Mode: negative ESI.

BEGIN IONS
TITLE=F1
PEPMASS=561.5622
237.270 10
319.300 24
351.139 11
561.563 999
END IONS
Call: Best ion formula, uncertain: C38H73O2-. Estimated probability 0.62. Retention 474 s. Collision energy 20.
Peak formulas, by exact mass: 319.300 C22H39O-; 561.563 precursor
Chance of each structure for C38H74O2 [M-H]-: 8% hexadecyl (Z)-docos-13-enoate, CCCCCCCCC=CCCCCCCCCCCCC(=O)OCCCCCCCCCCCCCCCC; 3% icosan-9-yl (Z)-octadec-9-enoate, CCCCCCCCC=CCCCCCCCC(=O)OC(CCCCCCCC)CCCCCCCCCCC; 89% none of these

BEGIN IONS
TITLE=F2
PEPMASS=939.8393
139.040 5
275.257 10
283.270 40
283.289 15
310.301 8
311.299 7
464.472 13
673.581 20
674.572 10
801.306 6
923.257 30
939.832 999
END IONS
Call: Best ion formula, uncertain: C61H111O6-. Retention 524 s. Collision energy 20.

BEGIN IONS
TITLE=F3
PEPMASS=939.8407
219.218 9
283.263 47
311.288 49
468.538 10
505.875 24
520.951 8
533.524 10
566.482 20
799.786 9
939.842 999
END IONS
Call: Best ion formula, uncertain: C61H111O6-. Retention 526 s. Collision energy 20.

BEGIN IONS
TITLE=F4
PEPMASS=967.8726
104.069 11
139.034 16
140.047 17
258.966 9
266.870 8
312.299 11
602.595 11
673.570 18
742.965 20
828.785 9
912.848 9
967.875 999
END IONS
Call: Best ion formula, uncertain: C63H115O6-. A better scan would help confirm this. Retention 547 s. Collision energy 20.

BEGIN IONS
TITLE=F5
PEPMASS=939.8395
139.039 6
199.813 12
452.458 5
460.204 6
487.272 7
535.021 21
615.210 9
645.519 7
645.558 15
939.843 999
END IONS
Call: Best ion formula, uncertain: C61H111O6-. A better scan would help confirm this. Retention 522 s. Collision energy 20.

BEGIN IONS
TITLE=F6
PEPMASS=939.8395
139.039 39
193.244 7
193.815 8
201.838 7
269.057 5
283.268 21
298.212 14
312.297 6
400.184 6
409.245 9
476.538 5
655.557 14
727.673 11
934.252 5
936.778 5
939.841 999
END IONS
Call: Best ion formula, uncertain: C61H111O6-. Retention 522 s. Collision energy 20.

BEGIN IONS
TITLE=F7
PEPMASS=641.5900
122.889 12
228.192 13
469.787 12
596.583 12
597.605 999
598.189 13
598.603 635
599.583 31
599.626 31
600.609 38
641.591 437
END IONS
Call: Best ion formula, uncertain: C43H77O3-. A better scan would help confirm this. Retention 442 s. Collision energy 20.

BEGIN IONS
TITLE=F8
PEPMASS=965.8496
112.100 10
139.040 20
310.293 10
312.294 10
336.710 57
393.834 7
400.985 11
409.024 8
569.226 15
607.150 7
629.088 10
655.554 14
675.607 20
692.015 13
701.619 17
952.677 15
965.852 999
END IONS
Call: Best ion formula, uncertain: C63H113O6-. A better scan would help confirm this. Retention 525 s. Collision energy 20.

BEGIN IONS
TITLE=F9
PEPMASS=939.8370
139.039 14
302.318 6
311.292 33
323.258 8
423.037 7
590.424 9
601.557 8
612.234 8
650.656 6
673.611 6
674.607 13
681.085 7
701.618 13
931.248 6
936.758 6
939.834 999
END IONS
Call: Best ion formula, uncertain: C61H111O6-. A better scan would help confirm this. Retention 523 s. Collision energy 20.

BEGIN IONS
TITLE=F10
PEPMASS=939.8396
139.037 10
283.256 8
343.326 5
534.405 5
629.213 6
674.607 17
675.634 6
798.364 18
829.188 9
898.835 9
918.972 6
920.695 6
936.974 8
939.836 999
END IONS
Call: Best ion formula, uncertain: C61H111O6-. A better scan would help confirm this. Retention 523 s. Collision energy 20.

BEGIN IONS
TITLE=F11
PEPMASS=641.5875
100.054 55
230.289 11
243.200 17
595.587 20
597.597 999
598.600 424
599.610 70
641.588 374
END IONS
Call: Best ion formula, uncertain: C43H77O3-. A better scan would help confirm this. Estimated probability 0.79. Retention 444 s. Collision energy 20.
Peak formulas, by exact mass: 597.597 C42H77O- loss of CO2; 641.588 precursor

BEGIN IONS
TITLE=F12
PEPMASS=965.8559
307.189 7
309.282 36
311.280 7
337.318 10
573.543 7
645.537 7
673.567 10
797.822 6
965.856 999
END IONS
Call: Best ion formula, uncertain: C63H113O6-. Retention 525 s. Collision energy 20.

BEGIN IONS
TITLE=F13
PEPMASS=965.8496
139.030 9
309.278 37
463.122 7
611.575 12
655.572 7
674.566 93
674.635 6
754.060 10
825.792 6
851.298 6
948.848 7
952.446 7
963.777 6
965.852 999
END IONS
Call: Best ion formula, uncertain: C63H113O6-. A better scan would help confirm this. Retention 525 s. Collision energy 20.

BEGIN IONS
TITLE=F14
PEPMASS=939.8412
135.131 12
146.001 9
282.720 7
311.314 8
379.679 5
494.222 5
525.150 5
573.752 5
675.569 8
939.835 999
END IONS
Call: Best ion formula, uncertain: C61H111O6-. A better scan would help confirm this. Retention 521 s. Collision energy 20.

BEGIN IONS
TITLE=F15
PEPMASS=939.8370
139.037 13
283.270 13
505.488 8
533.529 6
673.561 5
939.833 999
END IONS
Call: Best ion formula, uncertain: C61H111O6-. A better scan would help confirm this. Retention 523 s. Collision energy 20.

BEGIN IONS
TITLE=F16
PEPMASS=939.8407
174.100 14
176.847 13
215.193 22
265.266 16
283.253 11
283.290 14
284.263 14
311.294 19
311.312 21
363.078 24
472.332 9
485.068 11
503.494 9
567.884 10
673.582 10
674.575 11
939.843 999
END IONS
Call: Best ion formula, uncertain: C61H111O6-. Retention 525 s. Collision energy 20.

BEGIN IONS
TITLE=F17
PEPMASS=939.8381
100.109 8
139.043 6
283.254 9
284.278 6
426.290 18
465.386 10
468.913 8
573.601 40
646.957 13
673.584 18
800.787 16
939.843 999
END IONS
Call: Best ion formula, uncertain: C61H111O6-. Retention 524 s. Collision energy 20.

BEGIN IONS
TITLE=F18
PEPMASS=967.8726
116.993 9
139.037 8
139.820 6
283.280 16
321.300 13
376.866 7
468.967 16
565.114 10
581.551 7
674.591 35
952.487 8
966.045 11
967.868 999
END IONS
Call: Best ion formula, uncertain: C63H115O6-. A better scan would help confirm this. Retention 548 s. Collision energy 20.

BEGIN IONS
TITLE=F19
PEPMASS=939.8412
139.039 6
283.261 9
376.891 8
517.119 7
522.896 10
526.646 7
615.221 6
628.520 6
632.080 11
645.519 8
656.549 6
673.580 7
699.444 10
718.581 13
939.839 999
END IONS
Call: Best ion formula, uncertain: C61H111O6-. Retention 521 s. Collision energy 20.

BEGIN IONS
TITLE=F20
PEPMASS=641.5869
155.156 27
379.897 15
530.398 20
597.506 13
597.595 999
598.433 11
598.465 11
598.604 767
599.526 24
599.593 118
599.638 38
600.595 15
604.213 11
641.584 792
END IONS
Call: Best ion formula, uncertain: C43H77O3-. Estimated probability 0.81. Retention 443 s. Collision energy 20.
Peak formulas, by exact mass: 597.595 C42H77O- loss of CO2; 641.584 precursor
Chance of each structure for C43H78O3 [M-H]-: 13% (2,3-dioctadecylphenyl) hydrogen carbonate, CCCCCCCCCCCCCCCCCCc1cccc(OC(=O)O)c1CCCCCCCCCCCCCCCCCC; 87% none of these

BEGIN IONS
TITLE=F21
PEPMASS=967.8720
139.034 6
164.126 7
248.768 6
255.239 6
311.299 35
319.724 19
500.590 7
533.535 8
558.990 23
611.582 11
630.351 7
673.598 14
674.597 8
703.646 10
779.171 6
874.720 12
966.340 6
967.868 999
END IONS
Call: Best ion formula, uncertain: C63H115O6-. Retention 548 s. Collision energy 20.

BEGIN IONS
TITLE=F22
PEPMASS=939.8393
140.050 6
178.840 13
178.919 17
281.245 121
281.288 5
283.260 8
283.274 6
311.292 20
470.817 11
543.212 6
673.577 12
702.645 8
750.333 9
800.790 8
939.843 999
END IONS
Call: Best ion formula, uncertain: C61H111O6-. Retention 523 s. Collision energy 20.

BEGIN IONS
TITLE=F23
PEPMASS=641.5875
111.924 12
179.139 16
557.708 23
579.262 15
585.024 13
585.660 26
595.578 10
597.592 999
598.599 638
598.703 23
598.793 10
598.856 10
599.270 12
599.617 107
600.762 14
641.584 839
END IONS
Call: Best ion formula, uncertain: C43H77O3-. A better scan would help confirm this. Retention 444 s. Collision energy 20.

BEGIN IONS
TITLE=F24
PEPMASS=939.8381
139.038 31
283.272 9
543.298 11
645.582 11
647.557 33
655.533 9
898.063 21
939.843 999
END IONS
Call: Best ion formula, uncertain: C61H111O6-. A better scan would help confirm this. Retention 521 s. Collision energy 20.

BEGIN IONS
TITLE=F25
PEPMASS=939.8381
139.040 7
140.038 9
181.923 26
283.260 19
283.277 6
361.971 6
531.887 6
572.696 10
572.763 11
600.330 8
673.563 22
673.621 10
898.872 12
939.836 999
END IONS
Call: Best ion formula, uncertain: C61H111O6-. Retention 525 s. Collision energy 20.

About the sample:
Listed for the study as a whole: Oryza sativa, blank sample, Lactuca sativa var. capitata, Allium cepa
Instrument: Waters Xevo G2 Q-Tof
Sample: organism: Zingiber mioga; tissue: spike inflorescence
Dataset: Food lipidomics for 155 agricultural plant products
